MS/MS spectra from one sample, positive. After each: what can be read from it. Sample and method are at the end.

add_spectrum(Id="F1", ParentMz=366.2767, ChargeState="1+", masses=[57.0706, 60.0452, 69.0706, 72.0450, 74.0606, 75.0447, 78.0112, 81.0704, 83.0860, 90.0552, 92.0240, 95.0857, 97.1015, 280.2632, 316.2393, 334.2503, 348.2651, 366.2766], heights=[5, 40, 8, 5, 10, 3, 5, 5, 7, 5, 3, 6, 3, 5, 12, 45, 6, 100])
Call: Tentative composition C19H41ClNO3+. Elutes at 227 s.
Fragment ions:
m/z 366.2766 precursor
m/z 97.1015 C7H13+
m/z 95.0857 C7H11+
m/z 90.0552 C3H8NO2+
m/z 83.0860 C6H11+
m/z 81.0704 C6H9+
m/z 78.0112 C2H5ClN+
m/z 75.0447 C3H7O2+
m/z 74.0606 C3H8NO+
m/z 72.0450 C3H6NO+
m/z 69.0706 C5H9+
m/z 60.0452 C2H6NO+
m/z 57.0706 C4H9+

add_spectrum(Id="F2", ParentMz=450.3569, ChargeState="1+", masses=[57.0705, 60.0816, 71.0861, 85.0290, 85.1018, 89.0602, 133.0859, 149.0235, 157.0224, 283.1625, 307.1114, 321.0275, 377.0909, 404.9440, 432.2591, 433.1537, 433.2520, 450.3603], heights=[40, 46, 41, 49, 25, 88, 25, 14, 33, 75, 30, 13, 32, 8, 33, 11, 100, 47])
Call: Tentative composition C27H48NO4+. A better scan would help confirm this. Elutes at 228 s.
Fragment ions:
m/z 450.3603 precursor
m/z 149.0235 C8H5O3+
m/z 85.1018 C6H13+
m/z 85.0290 C4H5O2+
m/z 71.0861 C5H11+
m/z 60.0816 C3H10N+
m/z 57.0705 C4H9+

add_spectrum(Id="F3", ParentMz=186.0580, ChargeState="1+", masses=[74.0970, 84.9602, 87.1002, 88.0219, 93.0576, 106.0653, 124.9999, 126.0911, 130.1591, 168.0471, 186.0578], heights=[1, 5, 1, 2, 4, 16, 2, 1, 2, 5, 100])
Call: Tentative composition C8H12NO2S+. Elutes at 225 s.
Fragment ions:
m/z 186.0578 precursor
m/z 126.0911 C7H12NO+
m/z 106.0653 C7H8N+
m/z 93.0576 C6H7N+•
m/z 88.0219 C3H6NS+

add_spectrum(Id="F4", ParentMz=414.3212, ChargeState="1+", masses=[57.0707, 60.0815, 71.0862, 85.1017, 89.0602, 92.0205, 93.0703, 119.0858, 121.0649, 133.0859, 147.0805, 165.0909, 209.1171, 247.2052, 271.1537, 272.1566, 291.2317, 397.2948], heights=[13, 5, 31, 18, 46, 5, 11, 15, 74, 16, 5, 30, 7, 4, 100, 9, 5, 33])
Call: Composition C23H44NO5+; not identified further. Elutes at 226 s.
Fragment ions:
m/z 397.2948 C23H41O5+
m/z 209.1171 C12H17O3+
m/z 165.0909 C10H13O2+
m/z 147.0805 C10H11O+
m/z 121.0649 C8H9O+
m/z 119.0858 C9H11+
m/z 93.0703 C7H9+
m/z 85.1017 C6H13+
m/z 71.0862 C5H11+
m/z 57.0707 C4H9+

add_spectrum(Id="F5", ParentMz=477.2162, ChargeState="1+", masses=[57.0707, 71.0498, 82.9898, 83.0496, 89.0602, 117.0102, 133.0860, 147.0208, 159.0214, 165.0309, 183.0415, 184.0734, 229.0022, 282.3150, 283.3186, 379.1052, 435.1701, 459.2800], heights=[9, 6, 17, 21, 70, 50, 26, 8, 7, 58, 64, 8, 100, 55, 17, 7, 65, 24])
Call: Mass differences fit C3H6 to 435.1701. By mass alone: 133.0860 C6H13O3+, 89.0602 C4H9O2+, 83.0496 C5H7O+, 71.0498 C4H7O+. Possible markers: 133.0860 (polyethylene glycol unit), 89.0602 (polyethylene glycol unit). Elutes at 224 s.

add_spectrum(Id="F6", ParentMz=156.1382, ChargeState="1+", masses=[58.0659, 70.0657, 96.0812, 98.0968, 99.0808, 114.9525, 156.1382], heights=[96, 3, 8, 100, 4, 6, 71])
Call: Tentatively Triacetonamine, CC1(C)CC(=O)CC(C)(C)N1 (C9H17NO, [M+H]+). Elutes at 224 s.
Fragment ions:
m/z 156.1382 precursor
m/z 98.0968 C6H12N+
m/z 96.0812 C6H10N+
m/z 58.0659 C3H8N+
Structure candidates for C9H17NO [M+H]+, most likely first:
Triacetonamine, CC1(C)CC(=O)CC(C)(C)N1 (66%)
other (34%)

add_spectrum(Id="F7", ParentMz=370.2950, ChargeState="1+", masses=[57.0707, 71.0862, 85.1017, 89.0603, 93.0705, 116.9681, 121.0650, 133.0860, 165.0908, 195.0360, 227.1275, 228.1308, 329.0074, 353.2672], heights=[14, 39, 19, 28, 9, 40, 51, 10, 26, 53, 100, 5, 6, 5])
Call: C21H40NO4+; most likely C21H36O4 as [M+NH4]+. No structure assigned. Elutes at 226 s.

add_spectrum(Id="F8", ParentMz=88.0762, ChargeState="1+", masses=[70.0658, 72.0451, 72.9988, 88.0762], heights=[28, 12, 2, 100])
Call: C4H10NO+; most likely C4H9NO as [M+H]+. No structure assigned. Elutes at 226 s.
Fragment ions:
m/z 88.0762 precursor
m/z 72.0451 C3H6NO+
m/z 70.0658 C4H8N+

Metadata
Species: Homo sapiens
Acquired on: Q-Exactive MS
Study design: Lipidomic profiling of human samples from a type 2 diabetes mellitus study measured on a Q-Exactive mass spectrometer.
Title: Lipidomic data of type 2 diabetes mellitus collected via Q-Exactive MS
Tags: metabolomics
